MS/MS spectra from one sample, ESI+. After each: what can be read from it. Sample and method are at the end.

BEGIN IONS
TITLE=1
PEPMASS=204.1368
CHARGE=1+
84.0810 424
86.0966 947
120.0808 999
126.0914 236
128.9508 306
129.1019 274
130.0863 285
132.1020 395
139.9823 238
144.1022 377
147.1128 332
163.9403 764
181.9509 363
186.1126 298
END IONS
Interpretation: Assigned ions: 120.0808 C8H10N+, 86.0966 C5H12N+, 84.0810 C5H10N+. C13H18NO+; most likely C13H17NO as [M+H]+. No structure assigned. Much of the strong signal is not assigned to this ion. Eluted at 0.8 min.

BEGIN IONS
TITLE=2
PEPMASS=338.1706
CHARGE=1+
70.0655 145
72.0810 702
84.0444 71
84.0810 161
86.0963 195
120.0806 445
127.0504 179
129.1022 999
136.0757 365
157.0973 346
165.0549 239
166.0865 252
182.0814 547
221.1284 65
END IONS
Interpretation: Peaks explained: 182.0814 C9H12NO3+, 129.1022 C6H13N2O+, 72.0810 C4H10N+. [M+H]+ of C16H23N3O5; a weak lead is Val-Gly-Tyr, CC(C)C(N)C(=O)NCC(=O)NC(Cc1ccc(O)cc1)C(=O)O or something close to it. Confidence 0.52. Eluted at 1.0 min.
Chance of each structure for C16H23N3O5 [M+H]+: Val-Gly-Tyr, CC(C)C(N)C(=O)NCC(=O)NC(Cc1ccc(O)cc1)C(=O)O (0.34); Gly-Val-Tyr, CC(C)C(NC(=O)CN)C(=O)NC(Cc1ccc(O)cc1)C(=O)O (0.08); not listed (0.58)

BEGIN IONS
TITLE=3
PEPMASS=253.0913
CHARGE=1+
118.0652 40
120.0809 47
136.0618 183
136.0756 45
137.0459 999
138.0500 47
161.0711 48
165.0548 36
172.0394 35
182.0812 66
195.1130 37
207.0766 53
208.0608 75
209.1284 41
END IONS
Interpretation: Fragments: 182.0812 C9H12NO3+, 161.0711 C9H9N2O+, 137.0459 C5H5N4O+, 136.0756 C8H10NO+, 120.0809 C8H10N+. C10H13N4O4+; most likely C10H12N4O4 as [M+H]+. No structure assigned. Confidence 0.73. Eluted at 0.4 min.
Chance of each structure for C10H12N4O4 [M+H]+: Deoxyinosine, O=c1[nH]cnc2c1ncn2C1CC(O)C(CO)O1 (0.19); O=c1[nH]cnc2c1ncn2C1OC(CO)CC1O (0.03); not listed (0.78)

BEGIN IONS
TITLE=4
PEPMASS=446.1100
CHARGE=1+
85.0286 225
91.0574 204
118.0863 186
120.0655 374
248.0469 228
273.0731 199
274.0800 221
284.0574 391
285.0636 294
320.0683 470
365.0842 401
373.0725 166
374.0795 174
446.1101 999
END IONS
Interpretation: Precursor loses C6H10O5 to 284.0574. Fragments with one fitting formula: 120.0655 C4H10NO3+, 118.0863 C5H12NO2+, 85.0286 C4H5O2+. Eluted at 0.3 min.

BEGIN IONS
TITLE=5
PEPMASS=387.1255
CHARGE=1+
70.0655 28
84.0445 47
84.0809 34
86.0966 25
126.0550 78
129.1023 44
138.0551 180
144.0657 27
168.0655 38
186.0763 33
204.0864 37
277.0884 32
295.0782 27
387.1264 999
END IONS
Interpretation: Fragments with one fitting formula: 84.0809 C5H10N+, 84.0445 C4H6NO+, 70.0655 C4H8N+. Possible markers: 84.0809 (lysine or pipecolate immonium), 84.0445 (glutamate or glutamine fragment), 70.0655 (proline immonium). Eluted at 0.5 min.

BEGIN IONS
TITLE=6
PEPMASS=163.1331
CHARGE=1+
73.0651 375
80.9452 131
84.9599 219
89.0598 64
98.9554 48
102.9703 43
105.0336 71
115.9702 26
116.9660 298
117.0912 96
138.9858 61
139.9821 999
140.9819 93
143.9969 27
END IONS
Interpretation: Fragment formulas: 117.0912 C6H13O2+, 89.0598 C4H9O2+, 73.0651 C4H9O+. Composition C8H19O3+; not identified further. Much of the strong signal is not assigned to this ion. Eluted at 0.1 min.

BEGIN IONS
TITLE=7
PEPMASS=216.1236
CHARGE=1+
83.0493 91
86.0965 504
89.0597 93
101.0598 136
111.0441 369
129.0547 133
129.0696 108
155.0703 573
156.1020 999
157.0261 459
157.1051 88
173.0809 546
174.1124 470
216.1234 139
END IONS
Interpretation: Precursor loses C2H2O to 174.1124, C2H4O2 to 156.1020. Assigned ions: 173.0809 C8H13O4+, 156.1020 C8H14NO2+, 155.0703 C8H11O3+, 86.0965 C5H12N+. C10H18NO4+; most likely C10H17NO4 as [M+H]+. No structure assigned. Confidence 0.86. Eluted at 1.2 min.

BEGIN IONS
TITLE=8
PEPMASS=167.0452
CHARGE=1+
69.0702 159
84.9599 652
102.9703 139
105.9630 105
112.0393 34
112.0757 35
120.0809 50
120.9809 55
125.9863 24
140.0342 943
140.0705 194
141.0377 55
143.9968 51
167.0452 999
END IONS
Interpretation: Precursor loses HCN to 140.0342. C7H7N2O3+; most likely C7H6N2O3 as [M+H]+. No structure assigned. Eluted at 0.7 min.

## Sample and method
Organism: Rattus norvegicus
MS platform: Q Exactive
Material: feces
Study: ONR RatStudy
Repository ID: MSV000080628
